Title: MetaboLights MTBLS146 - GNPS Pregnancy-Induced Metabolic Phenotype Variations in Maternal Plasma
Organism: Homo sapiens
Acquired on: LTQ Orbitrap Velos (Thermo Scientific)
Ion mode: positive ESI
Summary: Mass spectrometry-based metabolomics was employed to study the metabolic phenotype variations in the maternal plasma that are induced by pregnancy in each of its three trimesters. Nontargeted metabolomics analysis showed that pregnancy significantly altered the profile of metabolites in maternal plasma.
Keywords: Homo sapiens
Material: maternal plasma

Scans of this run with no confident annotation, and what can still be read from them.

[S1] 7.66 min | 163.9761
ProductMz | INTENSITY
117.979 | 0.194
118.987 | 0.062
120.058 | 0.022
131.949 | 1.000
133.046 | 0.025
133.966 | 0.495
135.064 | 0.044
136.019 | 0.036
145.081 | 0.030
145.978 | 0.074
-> Likely inorganic or metal-containing ion.

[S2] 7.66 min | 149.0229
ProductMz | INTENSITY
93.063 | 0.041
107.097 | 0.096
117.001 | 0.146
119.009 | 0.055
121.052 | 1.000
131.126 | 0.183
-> Best ion formula, uncertain: C8H5O3+. This scan alone may not settle the call. Some main peaks are unassigned, so the spectrum may be mixed.

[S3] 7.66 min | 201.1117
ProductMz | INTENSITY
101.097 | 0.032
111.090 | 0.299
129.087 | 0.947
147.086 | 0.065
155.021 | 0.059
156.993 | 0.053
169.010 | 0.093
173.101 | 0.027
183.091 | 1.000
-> Best ion formula, uncertain: C10H17O4+. This scan alone may not settle the call. Some main peaks are unassigned, so the spectrum may be mixed.

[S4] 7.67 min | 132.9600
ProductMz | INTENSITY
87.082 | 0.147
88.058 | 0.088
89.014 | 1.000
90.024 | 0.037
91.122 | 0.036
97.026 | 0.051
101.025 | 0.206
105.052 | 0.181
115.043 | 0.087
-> Likely inorganic or metal-containing ion. This scan alone may not settle the call.

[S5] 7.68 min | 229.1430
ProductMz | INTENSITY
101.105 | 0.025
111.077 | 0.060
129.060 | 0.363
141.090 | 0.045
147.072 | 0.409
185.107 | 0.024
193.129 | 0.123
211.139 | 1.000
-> Best ion formula, uncertain: C12H21O4+. This scan alone may not settle the call. Some main peaks are unassigned, so the spectrum may be mixed.

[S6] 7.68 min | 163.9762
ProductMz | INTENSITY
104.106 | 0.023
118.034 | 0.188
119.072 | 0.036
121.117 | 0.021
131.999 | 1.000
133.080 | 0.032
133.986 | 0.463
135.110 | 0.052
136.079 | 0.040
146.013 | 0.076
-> Likely inorganic or metal-containing ion. This scan alone may not settle the call.

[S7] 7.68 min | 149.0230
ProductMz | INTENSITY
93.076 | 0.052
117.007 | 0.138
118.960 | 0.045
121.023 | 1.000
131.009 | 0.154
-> Best ion formula, uncertain: C8H5O3+. This scan alone may not settle the call. Some main peaks are unassigned, so the spectrum may be mixed.

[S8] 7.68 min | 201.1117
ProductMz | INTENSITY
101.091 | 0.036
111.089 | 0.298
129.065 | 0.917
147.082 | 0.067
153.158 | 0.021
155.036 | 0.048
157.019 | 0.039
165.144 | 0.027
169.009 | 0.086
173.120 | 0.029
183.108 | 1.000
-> Best ion formula, uncertain: C10H17O4+. This scan alone may not settle the call. Some main peaks are unassigned, so the spectrum may be mixed.
